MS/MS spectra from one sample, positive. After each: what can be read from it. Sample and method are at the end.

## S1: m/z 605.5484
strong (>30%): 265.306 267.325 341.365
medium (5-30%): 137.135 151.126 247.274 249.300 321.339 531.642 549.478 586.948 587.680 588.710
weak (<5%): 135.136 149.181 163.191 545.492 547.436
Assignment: Composition C39H73O4+; not identified further. This scan alone may not settle the call. RT = 3230 s

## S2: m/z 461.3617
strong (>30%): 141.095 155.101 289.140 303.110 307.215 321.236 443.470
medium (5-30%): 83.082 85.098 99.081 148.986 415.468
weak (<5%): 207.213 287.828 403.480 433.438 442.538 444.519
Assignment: Composition C29H49O4+; not identified further. This scan alone may not settle the call. Much of the strong signal is not assigned to this ion. RT = 3139 s

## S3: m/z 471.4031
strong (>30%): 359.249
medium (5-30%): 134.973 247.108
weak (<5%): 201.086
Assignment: Composition C28H55O5+; not identified further. This scan alone may not settle the call. Much of the strong signal is not assigned to this ion. RT = 3167 s

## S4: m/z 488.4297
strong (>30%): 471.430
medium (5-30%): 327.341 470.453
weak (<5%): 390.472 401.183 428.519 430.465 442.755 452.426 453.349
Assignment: Tentative composition C28H58NO5+. This scan alone may not settle the call. RT = 3168 s

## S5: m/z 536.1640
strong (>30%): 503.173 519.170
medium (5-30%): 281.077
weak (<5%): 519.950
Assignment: Likely siloxane background ion. This scan alone may not settle the call. RT = 3285 s

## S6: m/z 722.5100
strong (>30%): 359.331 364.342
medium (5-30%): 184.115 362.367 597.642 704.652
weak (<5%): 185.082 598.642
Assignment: Composition C41H73NO7P+; not identified further. This scan alone may not settle the call. Much of the strong signal is not assigned to this ion. RT = 3199 s

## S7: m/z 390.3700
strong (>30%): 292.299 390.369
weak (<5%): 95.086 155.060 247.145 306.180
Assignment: Tentative formulas, best first: C26H48NO+ 0.22. RT = 3241 s

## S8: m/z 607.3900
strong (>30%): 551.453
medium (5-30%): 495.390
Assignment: Tentative composition C38H56O4P+. This scan alone may not settle the call. Much of the strong signal is not assigned to this ion. RT = 3232 s

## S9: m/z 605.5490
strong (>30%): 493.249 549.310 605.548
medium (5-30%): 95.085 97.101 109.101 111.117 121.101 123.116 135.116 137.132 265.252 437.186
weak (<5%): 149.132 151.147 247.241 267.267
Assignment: Tentative composition C39H73O4+. Much of the strong signal is not assigned to this ion. RT = 3168 s

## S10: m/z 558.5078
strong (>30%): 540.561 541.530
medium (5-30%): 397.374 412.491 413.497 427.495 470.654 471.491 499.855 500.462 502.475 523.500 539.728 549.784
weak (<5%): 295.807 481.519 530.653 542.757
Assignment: Tentative composition C33H68NO5+. This scan alone may not settle the call. RT = 3179 s

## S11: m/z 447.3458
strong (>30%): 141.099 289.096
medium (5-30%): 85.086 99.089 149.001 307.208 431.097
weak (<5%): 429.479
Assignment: Tentative composition C28H47O4+. This scan alone may not settle the call. Much of the strong signal is not assigned to this ion. RT = 3257 s

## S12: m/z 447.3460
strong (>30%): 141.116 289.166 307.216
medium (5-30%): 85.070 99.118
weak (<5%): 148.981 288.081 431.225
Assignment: Tentative composition C28H47O4+. This scan alone may not settle the call. Much of the strong signal is not assigned to this ion. RT = 3193 s

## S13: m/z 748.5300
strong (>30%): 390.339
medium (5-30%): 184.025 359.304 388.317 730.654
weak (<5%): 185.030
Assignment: Tentative composition C43H75NO7P+. Likely class: Glycerophospholipids. This scan alone may not settle the call. RT = 3229 s

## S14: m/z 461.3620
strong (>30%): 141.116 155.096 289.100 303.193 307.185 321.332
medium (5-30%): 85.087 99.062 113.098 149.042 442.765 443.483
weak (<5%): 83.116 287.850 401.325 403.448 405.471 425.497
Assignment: Composition C29H49O4+; not identified further. This scan alone may not settle the call. Much of the strong signal is not assigned to this ion. RT = 3242 s

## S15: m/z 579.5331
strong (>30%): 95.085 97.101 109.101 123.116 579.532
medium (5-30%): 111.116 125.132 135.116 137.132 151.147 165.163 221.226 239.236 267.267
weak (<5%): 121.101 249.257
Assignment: Tentative composition C37H71O4+. RT = 3148 s.
Fragment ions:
  95.085 C7H11+
  97.101 C7H13+
  109.101 C8H13+
  111.116 C8H15+
  121.101 C9H13+
  123.116 C9H15+
  125.132 C9H17+
  135.116 C10H15+
  137.132 C10H17+
  151.147 C11H19+
  165.163 C12H21+
  221.226 C16H29+
  239.236 C16H31O+
  267.267 C18H35O+
  579.532 C37H71O4+ precursor

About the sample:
Source: Homo sapiens
Instrument: LTQ Orbitrap Velos
Study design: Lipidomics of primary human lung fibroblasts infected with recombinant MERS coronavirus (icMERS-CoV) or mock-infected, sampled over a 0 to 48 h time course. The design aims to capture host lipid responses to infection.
Sample metadata: material: primary lung fibroblasts; treatment: icMERS-CoV infection; time: 36 h; method: lipidomics LC-MS/MS, HSST3 column, positive mode
Data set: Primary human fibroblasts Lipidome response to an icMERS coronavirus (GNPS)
